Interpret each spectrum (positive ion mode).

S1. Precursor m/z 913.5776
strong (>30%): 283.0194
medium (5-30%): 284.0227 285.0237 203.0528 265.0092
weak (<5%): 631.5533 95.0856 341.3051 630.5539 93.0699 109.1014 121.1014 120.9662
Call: Ion C47H87NaO13P+, likely [M+Na]+ of C47H87O13P; structure open. Class: Glycerophospholipids. Estimated probability 0.80. Eluted at 3107 s.

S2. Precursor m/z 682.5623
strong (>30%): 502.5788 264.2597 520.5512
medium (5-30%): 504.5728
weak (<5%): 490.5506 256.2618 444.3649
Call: Reads as inorganic or metal-containing ion. Estimated probability 0.80. Eluted at 3139 s.

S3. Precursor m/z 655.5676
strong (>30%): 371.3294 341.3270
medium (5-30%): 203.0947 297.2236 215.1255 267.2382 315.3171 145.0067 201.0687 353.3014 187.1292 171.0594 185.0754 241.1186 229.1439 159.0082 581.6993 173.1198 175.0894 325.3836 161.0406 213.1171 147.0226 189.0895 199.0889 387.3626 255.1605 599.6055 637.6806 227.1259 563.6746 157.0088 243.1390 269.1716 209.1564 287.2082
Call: The ion is C43H75O4+. A better scan would help confirm this. Eluted at 3150 s.

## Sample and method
Organism or sample type: Homo sapiens
MS platform: LTQ Orbitrap Velos
Study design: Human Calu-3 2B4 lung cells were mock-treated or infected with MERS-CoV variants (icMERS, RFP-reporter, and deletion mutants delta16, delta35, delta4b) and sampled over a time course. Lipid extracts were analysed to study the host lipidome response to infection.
Sample: time: 3 hours; treatment: icMERS-CoV infection; material: Calu-3 2B4 cells; method: lipidomics, positive mode
Study: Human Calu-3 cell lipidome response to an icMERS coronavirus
